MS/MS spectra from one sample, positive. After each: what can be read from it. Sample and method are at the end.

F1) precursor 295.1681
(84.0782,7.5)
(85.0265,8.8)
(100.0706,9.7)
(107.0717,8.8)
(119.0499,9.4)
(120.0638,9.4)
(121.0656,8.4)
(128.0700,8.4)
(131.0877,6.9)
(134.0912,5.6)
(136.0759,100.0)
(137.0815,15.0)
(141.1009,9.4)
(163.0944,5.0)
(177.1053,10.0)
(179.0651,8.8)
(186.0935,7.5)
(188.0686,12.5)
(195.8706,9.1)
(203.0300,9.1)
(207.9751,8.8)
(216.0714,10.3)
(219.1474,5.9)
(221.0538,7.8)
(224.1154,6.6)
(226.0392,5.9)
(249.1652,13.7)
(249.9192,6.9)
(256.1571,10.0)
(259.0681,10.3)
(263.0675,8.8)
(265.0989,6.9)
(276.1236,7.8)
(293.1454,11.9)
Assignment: By mass alone: 121.0656 C8H9O+, 107.0717 C4H11O3+. Formula candidates: C12H27N2O4S+, score 0.29. Eluted at 2.1 min.

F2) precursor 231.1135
(127.0362,3.1)
(128.0632,3.5)
(130.0643,16.0)
(141.0727,3.4)
(143.0738,12.1) <C10H9N+•>
(144.0788,8.8)
(145.0931,7.5)
(146.0580,5.0)
(149.0237,3.4)
(152.0721,3.4)
(155.0590,3.9)
(156.0806,5.8) <C11H10N+>
(157.0880,7.5)
(158.0975,100.0) <C11H12N+>
(159.0978,15.1)
(160.1015,2.7)
(166.0939,2.9)
(167.0755,7.7)
(168.0787,18.9)
(169.0886,5.8)
(170.0629,3.5)
(170.0957,3.1)
(172.0761,5.7) <C11H10NO+>
(173.0366,4.2)
(184.0309,2.8)
(185.1111,4.5)
(187.1222,3.1)
(188.0711,10.9) <C11H10NO2+>
(196.0764,2.9)
(201.0888,2.9)
(208.1187,4.5)
(213.9152,3.0)
(214.0864,41.7) <C13H12NO2+>
(220.8713,3.3)
(228.0372,2.8)
(231.1139,43.9) <C13H15N2O2+ (precursor)>
Assignment: [M+H]+ of C13H14N2O2, probably Tetrahydroharman-3-carboxylic acid, CC1NC(C(=O)O)Cc2c1[nH]c1ccccc21. Likely class: Harmala alkaloids. This scan alone may not settle the call. Estimated probability 0.80. Eluted at 2.2 min.
Structure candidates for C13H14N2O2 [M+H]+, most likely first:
  Tetrahydroharman-3-carboxylic acid, CC1NC(C(=O)O)Cc2c1[nH]c1ccccc21 80%
  something else 20%

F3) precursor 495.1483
(126.0529,2.9)
(132.0858,2.9)
(136.0777,7.0)
(148.0649,2.6)
(171.0715,2.5)
(180.1016,22.2)
(196.0580,3.5) <C4H10N3O6+>
(198.1048,4.7) <C14H14O+•>
(200.0917,2.6) <C9H14NO4+>
(216.1201,2.5)
(219.0555,2.5)
(223.0844,2.5)
(243.1309,2.5) <C6H19N4O6+>
(270.1450,2.9) <C12H20N3O4+>
(271.1198,3.2)
(277.1793,3.4)
(303.1000,3.4)
(305.1534,2.6) <C16H26KO3+>
(335.1909,3.2)
(361.1525,2.7)
(363.1270,3.5) <C11H24KN4O7+>
(375.1934,6.2)
(376.0935,2.6)
(378.2154,2.6)
(380.1503,3.5) <C17H27KNO6+>
(395.1230,2.6)
(409.1228,3.7)
(423.1796,3.6)
(426.1995,4.4)
(434.1752,3.4)
(438.1198,4.1) <C18H25KNO9+>
(466.8464,2.5)
(476.1921,3.2)
(493.1647,4.6)
(493.2243,11.4)
(495.1502,100.0) <C19H28KN4O9+ (precursor)>
Assignment: Best ion formula, uncertain: C19H28KN4O9+. Another ion of the same compound would help confirm this. Estimated probability 0.64. Eluted at 2.3 min.

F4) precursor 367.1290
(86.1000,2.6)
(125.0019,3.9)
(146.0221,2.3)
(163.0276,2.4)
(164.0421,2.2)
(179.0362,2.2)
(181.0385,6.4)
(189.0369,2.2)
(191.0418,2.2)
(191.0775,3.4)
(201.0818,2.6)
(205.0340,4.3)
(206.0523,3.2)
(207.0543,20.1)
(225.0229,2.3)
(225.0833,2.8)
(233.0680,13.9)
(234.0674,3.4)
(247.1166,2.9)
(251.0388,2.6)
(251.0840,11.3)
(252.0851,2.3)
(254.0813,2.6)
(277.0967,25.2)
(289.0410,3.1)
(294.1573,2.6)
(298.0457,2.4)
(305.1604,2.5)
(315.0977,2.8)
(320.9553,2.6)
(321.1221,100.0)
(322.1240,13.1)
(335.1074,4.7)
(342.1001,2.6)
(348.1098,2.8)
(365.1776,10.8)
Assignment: Best ion formula, uncertain: C20H19N2O5+. This scan alone may not settle the call. Eluted at 2.1 min.

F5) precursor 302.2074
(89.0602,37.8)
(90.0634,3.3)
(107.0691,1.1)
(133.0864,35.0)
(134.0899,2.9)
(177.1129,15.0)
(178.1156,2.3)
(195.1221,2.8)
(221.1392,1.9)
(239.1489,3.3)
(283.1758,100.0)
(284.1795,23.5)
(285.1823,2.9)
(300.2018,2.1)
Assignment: Probably not a sample metabolite as such: magnesium adduct ion, MgC16H31O2Na+. Estimated probability 0.53. Eluted at 2.1 min.

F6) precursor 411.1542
(118.9991,3.9)
(127.0520,3.6)
(132.8846,2.7)
(145.0071,3.7)
(161.0188,3.9)
(161.1060,3.5)
(162.0955,3.7)
(163.0271,10.2) <C8H5NO3+•>
(170.0617,2.6)
(181.0412,3.6)
(187.0269,2.9)
(189.0443,15.3)
(207.0565,10.3) <C13H7N2O+>
(212.0872,3.4)
(213.0751,3.4)
(232.0862,6.7)
(233.0361,3.3)
(233.0673,14.6)
(251.0850,10.0) <C20H11+>
(264.1239,3.1)
(277.0978,21.6) <C17H13N2O2+>
(298.1131,2.7)
(321.1228,12.3) <C19H17N2O3+>
(349.1924,5.2)
(358.2255,3.3)
(363.1278,2.9)
(365.1490,100.0) <C21H21N2O4+>
(366.1543,26.9)
(367.1499,7.0)
(369.0474,2.7)
(387.1233,3.2)
(391.1918,3.3)
(394.1522,3.2)
(397.6916,3.9)
(405.9158,3.6)
(409.1967,8.3)
Assignment: Ion C22H23N2O6+, likely [M+H]+ of C22H22N2O6; structure open. This scan alone may not settle the call. Estimated probability 0.74. Eluted at 2.3 min.
Structure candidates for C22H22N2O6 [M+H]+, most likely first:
  COc1cccc(C2NC(Cc3ccccc3)(C(=O)O)C3C(=O)N(C)C(=O)C23)c1O 14%
  CCC1(C(=O)O)NC(c2cccc(OC)c2O)C2C(=O)N(c3ccccc3)C(=O)C21 13%
  COc1cccc(C2NC(C)(C(=O)O)C3C(=O)N(Cc4ccccc4)C(=O)C23)c1O 3%
  COc1ccc(C2NC(C)(C(=O)O)C3C(=O)N(Cc4ccccc4)C(=O)C23)c(O)c1 3%
  something else 67%

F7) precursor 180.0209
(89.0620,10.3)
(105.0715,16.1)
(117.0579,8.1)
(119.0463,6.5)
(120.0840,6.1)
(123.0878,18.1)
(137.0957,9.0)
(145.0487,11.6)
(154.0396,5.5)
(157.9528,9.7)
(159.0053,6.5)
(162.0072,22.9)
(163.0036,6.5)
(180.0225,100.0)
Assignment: Best ion formula, uncertain: C9H7ClNO+. Eluted at 2.0 min.

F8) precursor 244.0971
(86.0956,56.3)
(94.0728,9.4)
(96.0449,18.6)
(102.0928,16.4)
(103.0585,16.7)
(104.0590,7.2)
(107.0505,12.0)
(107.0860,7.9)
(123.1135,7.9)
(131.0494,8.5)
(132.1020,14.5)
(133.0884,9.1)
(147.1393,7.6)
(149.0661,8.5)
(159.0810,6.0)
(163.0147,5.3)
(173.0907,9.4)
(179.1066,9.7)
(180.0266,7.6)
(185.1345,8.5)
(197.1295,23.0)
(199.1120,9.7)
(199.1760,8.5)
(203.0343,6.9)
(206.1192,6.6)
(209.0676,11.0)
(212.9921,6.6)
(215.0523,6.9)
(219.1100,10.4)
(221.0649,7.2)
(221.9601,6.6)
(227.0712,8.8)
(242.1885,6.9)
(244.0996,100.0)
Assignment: Mass differences fit NH3 to 227.0712. By mass alone: 107.0860 C8H11+, 107.0505 C7H7O+, 102.0928 C5H12NO+. Eluted at 2.3 min.

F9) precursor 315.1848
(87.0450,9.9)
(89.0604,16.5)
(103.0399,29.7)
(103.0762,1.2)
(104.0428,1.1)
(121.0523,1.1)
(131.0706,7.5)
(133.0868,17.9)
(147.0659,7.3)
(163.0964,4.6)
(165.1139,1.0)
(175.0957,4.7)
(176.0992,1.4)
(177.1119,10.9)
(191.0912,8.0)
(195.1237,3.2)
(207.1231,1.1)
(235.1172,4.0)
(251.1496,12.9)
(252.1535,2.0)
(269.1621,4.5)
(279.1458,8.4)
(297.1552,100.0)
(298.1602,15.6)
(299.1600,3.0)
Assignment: Probably not a sample metabolite as such: magnesium adduct ion, MgC15H31O3S+. Estimated probability 0.50. Eluted at 2.1 min.

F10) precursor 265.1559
(81.0702,6.1) <C6H9+>
(96.0399,5.5)
(104.0507,5.1) <C7H6N+>
(120.0807,100.0) <C8H10N+>
(121.0812,18.0)
(122.0586,8.5)
(122.0795,5.3)
(133.0823,9.1)
(136.9297,7.3)
(144.0788,5.7)
(145.0717,6.3)
(147.0339,4.0)
(149.0948,8.7)
(155.0653,4.2)
(155.9752,3.6)
(158.0937,3.8)
(160.1117,5.3) <C11H14N+>
(161.9505,4.0)
(171.0065,5.7)
(176.0740,4.0)
(184.0820,5.3)
(191.0817,5.7) <C10H11N2O2+>
(193.1222,4.8) <C12H17O2+>
(200.8883,4.8)
(203.0511,4.8)
(207.0148,4.0)
(214.0382,4.8)
(216.1661,5.3)
(219.0694,5.5)
(227.1269,4.2)
(245.0457,4.6)
(245.1549,3.8)
(246.1116,3.8)
(247.0727,6.1)
(248.1388,5.7)
(265.1572,25.7) <C14H21N2O3+ (precursor)>
Assignment: Ion C14H21N2O3+, likely [M+H]+ of C14H20N2O3; structure open. This scan alone may not settle the call. Estimated probability 0.87. Eluted at 2.1 min.
Structure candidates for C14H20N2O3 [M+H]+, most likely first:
  Phenylalanylvaline, CC(C)C(NC(=O)C(N)Cc1ccccc1)C(=O)O 13%
  something else 87%

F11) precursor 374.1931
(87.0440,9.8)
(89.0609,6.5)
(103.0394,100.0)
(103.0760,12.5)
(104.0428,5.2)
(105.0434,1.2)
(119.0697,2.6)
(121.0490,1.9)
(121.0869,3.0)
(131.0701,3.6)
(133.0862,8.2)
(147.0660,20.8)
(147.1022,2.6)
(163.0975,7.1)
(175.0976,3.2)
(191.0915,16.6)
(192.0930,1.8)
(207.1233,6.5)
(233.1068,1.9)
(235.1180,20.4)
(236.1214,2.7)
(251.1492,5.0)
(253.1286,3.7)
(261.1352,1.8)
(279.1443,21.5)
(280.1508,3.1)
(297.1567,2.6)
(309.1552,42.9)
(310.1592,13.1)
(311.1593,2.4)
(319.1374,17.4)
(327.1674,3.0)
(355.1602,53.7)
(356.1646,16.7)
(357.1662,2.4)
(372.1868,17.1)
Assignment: By mass alone: 103.0760 C5H11O2+, 103.0394 C4H7O3+, 89.0609 C4H9O2+, 87.0440 C4H7O2+. Eluted at 2.4 min.

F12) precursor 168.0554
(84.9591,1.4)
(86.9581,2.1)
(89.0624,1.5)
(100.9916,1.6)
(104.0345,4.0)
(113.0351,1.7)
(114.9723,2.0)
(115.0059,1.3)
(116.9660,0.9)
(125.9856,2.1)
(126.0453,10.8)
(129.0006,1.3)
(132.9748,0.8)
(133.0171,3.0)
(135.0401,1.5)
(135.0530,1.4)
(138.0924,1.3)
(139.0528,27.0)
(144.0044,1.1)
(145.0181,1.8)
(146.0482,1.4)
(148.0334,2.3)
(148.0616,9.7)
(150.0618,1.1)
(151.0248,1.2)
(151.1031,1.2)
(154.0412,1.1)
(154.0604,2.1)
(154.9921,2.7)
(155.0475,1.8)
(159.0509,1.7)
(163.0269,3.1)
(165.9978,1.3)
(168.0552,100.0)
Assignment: Mass differences fit C2H2O to 126.0453. Eluted at 2.2 min.

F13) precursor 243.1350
(84.0427,4.8)
(85.0480,5.0)
(86.0972,100.0) <C5H12N+>
(102.0932,6.1)
(132.1035,18.2)
(133.1037,5.2)
(164.1042,4.8)
(170.0954,11.1)
(180.1763,5.0)
(187.0521,4.4)
(196.0532,5.0)
(197.1086,11.1)
(197.1307,18.8)
(198.1332,4.6)
(201.1252,4.4) <C9H17N2O3+>
(224.1292,5.4)
(233.1128,4.8)
(234.7730,8.6)
(243.1364,46.7) <C11H19N2O4+ (precursor)>
Assignment: Ion C11H19N2O4+, likely [M+H]+ of C11H18N2O4; structure open. Likely class: Carboxylic acids and derivatives. Estimated probability 0.80. Eluted at 2.4 min.
Structure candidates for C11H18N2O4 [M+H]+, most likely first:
  Pyroglutamylleucine, CC(C)CC(NC(=O)C1CCC(=O)N1)C(=O)O 8%
  CC=C(NC=O)C(=O)NC(CC(C)C)C(=O)O (in silico) 3%
  something else 89%

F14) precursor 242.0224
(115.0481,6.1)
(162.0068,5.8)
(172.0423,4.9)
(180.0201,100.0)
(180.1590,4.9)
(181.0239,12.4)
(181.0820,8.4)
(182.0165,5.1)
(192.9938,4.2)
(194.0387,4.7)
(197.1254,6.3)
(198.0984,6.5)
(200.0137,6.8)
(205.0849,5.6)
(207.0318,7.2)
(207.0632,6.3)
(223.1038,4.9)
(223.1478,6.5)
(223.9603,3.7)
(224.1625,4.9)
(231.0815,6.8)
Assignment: Best ion formula, uncertain: C10H9ClNO4+. This scan alone may not settle the call. Eluted at 2.0 min.

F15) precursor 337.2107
(84.0815,2.3)
(85.0309,1.8)
(115.0446,1.6)
(120.0738,1.3)
(136.0735,1.2)
(138.1352,1.4)
(172.1413,1.3)
(177.0625,1.2)
(179.1512,1.5)
(180.1012,100.0) <C8H15NNaO2+>
(181.1044,4.2)
(185.0824,1.3)
(198.0528,1.3)
(198.1098,12.5) <C8H17NNaO3+>
(203.1535,1.3)
(212.0987,1.3)
(215.0230,1.5)
(216.1044,1.3)
(224.0943,2.2)
(232.0852,2.3)
(234.1303,1.3)
(249.1155,1.1)
(250.1613,1.7)
(251.0139,1.2)
(253.1550,1.9)
(261.1255,1.3)
(269.1068,1.7)
(299.1403,1.1)
(304.1512,1.1)
(317.1017,1.2)
(322.1875,1.1)
(327.0863,1.5)
(331.9972,1.2)
(334.0659,1.3)
(335.0761,1.4)
(335.1674,12.4)
Assignment: Ion formula C16H30N2NaO4+; adduct and structure open. This scan alone may not settle the call. Estimated probability 0.90. Eluted at 2.3 min.

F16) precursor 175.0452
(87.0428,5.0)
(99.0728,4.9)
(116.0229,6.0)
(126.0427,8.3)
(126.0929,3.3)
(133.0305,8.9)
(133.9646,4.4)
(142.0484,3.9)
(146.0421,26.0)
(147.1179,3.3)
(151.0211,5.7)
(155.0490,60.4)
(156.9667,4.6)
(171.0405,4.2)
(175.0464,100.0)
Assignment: No confident match or formula. Eluted at 2.2 min.

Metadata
Organism or sample type: Homo sapiens
Instrument: maXis
Study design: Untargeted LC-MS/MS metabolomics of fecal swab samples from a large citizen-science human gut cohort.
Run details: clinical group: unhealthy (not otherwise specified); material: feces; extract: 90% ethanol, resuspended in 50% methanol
Title: AmericanGut3K dataset
